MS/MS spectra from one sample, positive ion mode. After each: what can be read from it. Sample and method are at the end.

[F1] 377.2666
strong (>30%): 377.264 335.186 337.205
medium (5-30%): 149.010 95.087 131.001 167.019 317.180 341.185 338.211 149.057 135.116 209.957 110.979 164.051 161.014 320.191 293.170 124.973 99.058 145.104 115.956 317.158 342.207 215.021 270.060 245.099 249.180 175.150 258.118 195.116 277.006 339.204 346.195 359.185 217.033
Ion formula C21H38NaO4+; adduct and structure open. This ion alone may not settle the call. Much of the strong signal is not assigned to this ion. Eluted at 7.7 min.

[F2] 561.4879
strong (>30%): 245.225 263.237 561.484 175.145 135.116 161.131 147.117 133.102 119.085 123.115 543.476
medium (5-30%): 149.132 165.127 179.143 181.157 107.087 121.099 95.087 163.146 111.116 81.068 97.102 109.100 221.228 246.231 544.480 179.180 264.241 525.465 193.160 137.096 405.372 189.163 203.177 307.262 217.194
Mass differences fit H2O to 543.476, 2 H2O to 525.465. Small ions: 149.132 C11H17+, 147.117 C11H15+, 133.102 C10H13+, 119.085 C9H11+, 111.116 C8H15+. Eluted at 8.1 min.

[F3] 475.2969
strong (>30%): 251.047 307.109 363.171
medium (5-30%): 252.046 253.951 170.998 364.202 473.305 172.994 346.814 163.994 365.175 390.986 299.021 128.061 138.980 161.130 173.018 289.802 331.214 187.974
[M+H]+ of C28H43O4P; best candidate, uncertain: bis(2,4-ditert-butylphenyl) hydrogen phosphate, CC(C)(C)c1ccc(OP(=O)(O)Oc2ccc(C(C)(C)C)cc2C(C)(C)C)c(C(C)(C)C)c1. Likely class: Organic phosphoric acids and derivatives. This scan alone may not settle the call. Eluted at 8.3 min.
Annotated peaks: 251.047 C12H12O4P+; 307.109 C16H20O4P+; 363.171 C20H28O4P+
Possible structures for C28H43O4P [M+H]+ (probability): bis(2,4-ditert-butylphenyl) hydrogen phosphate, CC(C)(C)c1ccc(OP(=O)(O)Oc2ccc(C(C)(C)C)cc2C(C)(C)C)c(C(C)(C)C)c1, p=0.54; something else, p=0.46

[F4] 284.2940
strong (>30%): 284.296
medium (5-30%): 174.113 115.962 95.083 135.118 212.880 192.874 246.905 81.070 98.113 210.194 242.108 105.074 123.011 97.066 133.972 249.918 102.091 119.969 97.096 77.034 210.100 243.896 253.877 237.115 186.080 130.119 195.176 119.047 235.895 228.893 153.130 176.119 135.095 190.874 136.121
Best ion formula, uncertain: C18H38NO+. Eluted at 8.5 min.

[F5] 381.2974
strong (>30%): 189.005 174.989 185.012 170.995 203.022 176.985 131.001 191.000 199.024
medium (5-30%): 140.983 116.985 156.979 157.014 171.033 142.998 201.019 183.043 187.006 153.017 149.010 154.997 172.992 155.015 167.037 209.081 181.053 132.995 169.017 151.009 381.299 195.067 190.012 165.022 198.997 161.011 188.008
Small ions: 157.014 C6H5O5+, 142.998 C5H3O5+. Eluted at 8.6 min.

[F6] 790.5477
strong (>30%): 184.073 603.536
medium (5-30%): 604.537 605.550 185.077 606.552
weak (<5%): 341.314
Tentatively the lipid PS 36:2 (C42H78NO10P, [M+H]+). What was isolated is the M+2 isotope of that ion. Eluted at 9.0 min.

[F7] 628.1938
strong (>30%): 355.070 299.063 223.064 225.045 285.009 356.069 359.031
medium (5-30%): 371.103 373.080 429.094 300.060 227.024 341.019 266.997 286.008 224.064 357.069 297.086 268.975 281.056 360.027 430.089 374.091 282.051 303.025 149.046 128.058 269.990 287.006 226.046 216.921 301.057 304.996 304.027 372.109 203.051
Likely siloxane background ion. Eluted at 9.1 min.

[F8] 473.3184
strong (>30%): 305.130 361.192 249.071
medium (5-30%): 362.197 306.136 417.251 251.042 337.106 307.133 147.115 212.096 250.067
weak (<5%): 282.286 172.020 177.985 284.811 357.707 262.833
C29H46O3P+; most likely C29H45O3P as [M+H]+. No structure assigned. Likely class: Benzene and substituted derivatives. This scan alone may not settle the call. Eluted at 9.3 min.
Annotated peaks: 305.130 C17H22O3P+; 361.192 C21H30O3P+
Possible structures for C29H45O3P [M+H]+ (probability): bis(2,4-ditert-butylphenyl) methyl phosphite, COP(Oc1ccc(C(C)(C)C)cc1C(C)(C)C)Oc1ccc(C(C)(C)C)cc1C(C)(C)C, p=0.19; CC(C)(C)c1ccc(OP(C)(=O)Oc2ccc(C(C)(C)C)cc2C(C)(C)C)c(C(C)(C)C)c1, p=0.10; something else, p=0.71

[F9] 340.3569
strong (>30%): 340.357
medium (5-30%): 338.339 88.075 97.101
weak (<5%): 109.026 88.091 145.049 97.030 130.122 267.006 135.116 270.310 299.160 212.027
Best ion formula, uncertain: C22H46NO+. This scan alone may not settle the call. Eluted at 9.5 min.

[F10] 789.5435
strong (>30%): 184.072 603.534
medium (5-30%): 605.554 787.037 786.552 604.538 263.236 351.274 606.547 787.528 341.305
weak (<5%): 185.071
Best ion formula, uncertain: C42H79NO10P+. What was isolated is the M+1 isotope of that ion. Eluted at 9.5 min.

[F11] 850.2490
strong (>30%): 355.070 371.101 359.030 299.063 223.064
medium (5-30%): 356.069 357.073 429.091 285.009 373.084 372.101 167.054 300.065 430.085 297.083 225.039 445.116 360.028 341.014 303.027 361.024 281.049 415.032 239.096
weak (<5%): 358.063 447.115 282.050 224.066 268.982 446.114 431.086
Likely siloxane background ion. Eluted at 10.4 min.

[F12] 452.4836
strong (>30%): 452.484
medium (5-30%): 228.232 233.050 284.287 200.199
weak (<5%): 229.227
Best ion formula, uncertain: C30H62NO+. Eluted at 11.5 min.
Annotated peaks: 228.232 C14H30NO+; 452.484 C30H62NO+ (precursor)
Possible structures for C30H61NO [M+H]+ (probability): N-hexadecyltetradecanamide, CCCCCCCCCCCCCCCCNC(=O)CCCCCCCCCCCCC, p=0.36; N-octadecyldodecanamide, CCCCCCCCCCCCCCCCCCNC(=O)CCCCCCCCCCC, p=0.08; something else, p=0.56

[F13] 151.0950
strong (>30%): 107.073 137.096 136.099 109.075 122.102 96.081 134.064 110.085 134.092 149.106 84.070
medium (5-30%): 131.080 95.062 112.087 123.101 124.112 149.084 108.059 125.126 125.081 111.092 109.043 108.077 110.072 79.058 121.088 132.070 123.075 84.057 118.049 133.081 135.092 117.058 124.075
Mass differences fit CO to 123.101. Eluted at 12.1 min.

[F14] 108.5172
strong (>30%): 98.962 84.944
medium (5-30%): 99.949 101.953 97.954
Likely inorganic or metal-containing ion. This scan alone may not settle the call. Eluted at 12.2 min.

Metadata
Sample origin: Homo sapiens
MS platform: maXis
Study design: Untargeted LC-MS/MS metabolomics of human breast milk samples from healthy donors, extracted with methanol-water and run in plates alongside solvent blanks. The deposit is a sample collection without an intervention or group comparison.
Sample metadata: material: breast milk; extract: methanol-water (4:1); clinical group: healthy; method: positive ESI, C18 RP-UPLC, maXis Impact, 5 uL injection
Tags: breast milk, GNPS, SEED CMI
Repository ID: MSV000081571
